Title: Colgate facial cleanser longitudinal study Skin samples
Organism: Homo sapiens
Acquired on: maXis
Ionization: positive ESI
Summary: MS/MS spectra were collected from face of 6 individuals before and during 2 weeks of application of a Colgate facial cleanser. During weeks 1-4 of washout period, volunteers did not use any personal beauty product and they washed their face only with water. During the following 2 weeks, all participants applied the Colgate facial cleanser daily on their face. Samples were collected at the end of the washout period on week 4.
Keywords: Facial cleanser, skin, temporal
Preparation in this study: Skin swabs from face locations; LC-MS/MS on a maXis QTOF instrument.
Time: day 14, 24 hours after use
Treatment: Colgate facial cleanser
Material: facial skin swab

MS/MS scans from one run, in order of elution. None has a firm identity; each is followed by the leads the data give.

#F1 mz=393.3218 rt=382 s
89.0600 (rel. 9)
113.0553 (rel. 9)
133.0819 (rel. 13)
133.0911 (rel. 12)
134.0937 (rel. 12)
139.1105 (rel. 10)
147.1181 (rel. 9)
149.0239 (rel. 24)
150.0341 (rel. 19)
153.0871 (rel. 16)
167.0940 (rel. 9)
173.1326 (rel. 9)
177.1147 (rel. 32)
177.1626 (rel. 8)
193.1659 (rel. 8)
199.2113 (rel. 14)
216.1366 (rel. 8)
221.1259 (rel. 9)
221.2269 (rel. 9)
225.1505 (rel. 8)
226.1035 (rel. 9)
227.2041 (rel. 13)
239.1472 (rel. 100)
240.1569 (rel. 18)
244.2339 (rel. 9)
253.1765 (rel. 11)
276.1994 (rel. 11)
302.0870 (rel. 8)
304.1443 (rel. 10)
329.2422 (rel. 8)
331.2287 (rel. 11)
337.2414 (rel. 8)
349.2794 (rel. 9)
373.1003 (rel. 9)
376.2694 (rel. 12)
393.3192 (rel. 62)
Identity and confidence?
Ion formula C21H45O6+; adduct and structure open. This scan alone may not settle the call.

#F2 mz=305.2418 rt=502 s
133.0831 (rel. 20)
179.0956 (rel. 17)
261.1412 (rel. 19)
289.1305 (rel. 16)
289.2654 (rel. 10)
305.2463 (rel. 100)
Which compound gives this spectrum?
Tentative composition C18H34NaO2+. Another ion of the same compound would help confirm this.

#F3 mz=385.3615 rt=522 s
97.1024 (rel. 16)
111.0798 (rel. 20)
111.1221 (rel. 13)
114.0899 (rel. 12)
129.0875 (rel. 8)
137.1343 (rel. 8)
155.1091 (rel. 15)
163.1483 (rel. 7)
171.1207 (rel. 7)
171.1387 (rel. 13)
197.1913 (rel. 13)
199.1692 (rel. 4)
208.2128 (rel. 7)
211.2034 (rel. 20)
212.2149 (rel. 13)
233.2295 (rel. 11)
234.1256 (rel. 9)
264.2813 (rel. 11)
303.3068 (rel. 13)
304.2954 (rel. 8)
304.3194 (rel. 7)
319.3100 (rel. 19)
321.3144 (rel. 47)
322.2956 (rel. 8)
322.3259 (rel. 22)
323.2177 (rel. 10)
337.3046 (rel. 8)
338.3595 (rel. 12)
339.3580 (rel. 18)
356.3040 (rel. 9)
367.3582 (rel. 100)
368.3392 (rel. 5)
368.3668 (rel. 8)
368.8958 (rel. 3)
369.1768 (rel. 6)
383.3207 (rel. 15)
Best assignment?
Neutral losses: CH2O2 to 339.3580. Low-mass fragments fit 171.1387 C10H19O2+, 163.1483 C12H19+, 97.1024 C7H13+. No confident formula. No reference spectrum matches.

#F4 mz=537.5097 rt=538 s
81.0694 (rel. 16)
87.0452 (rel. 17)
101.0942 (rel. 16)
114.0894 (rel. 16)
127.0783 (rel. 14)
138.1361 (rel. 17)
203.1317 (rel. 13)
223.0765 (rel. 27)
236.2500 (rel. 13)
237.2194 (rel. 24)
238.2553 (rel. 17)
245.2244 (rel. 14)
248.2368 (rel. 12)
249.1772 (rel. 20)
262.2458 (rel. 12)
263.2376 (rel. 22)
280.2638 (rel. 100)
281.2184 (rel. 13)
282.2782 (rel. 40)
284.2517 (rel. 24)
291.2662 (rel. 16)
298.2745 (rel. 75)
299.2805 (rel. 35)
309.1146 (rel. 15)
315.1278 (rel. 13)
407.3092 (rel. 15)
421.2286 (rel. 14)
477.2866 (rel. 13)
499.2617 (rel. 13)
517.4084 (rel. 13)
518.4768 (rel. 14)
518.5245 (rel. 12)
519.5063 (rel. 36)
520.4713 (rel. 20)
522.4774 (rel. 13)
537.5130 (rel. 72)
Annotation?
Tentative composition C34H66NO3+. The selected precursor is its M+1 isotope peak. Confidence 0.58.

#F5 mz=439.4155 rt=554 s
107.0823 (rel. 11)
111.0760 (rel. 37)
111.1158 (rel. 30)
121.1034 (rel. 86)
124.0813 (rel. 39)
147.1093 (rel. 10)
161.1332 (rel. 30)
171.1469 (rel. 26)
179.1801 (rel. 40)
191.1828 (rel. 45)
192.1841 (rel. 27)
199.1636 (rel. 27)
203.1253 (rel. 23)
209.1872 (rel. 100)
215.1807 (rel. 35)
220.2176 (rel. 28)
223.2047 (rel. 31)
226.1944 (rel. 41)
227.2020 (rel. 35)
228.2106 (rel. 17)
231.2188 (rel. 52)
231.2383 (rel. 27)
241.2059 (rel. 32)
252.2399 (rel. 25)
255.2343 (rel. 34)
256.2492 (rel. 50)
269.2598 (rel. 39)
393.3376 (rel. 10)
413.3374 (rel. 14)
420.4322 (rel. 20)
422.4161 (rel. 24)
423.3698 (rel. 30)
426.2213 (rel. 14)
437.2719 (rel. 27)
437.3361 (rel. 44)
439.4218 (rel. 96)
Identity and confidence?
Low-mass fragments fit 161.1332 C12H17+, 111.1158 C8H15+. No confident formula. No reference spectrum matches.

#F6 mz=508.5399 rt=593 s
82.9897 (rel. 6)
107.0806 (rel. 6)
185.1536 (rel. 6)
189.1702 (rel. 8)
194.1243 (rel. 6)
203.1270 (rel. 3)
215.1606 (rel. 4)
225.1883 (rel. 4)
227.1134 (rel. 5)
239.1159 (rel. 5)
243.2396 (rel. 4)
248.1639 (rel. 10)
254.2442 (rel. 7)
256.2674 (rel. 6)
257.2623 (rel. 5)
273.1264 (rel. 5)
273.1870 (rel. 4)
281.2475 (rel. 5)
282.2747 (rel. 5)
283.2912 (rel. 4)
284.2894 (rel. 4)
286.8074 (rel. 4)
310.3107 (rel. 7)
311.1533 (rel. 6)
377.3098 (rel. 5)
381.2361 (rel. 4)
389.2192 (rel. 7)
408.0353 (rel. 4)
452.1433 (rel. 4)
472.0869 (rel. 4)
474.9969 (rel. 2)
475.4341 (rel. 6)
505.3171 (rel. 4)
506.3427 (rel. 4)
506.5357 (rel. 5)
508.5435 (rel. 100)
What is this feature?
Tentative composition C34H70NO+. This scan alone may not settle the call.

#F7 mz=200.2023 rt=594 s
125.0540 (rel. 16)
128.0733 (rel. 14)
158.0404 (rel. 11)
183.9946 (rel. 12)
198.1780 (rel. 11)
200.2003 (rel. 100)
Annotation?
Tentative composition C12H26NO+. This scan alone may not settle the call.
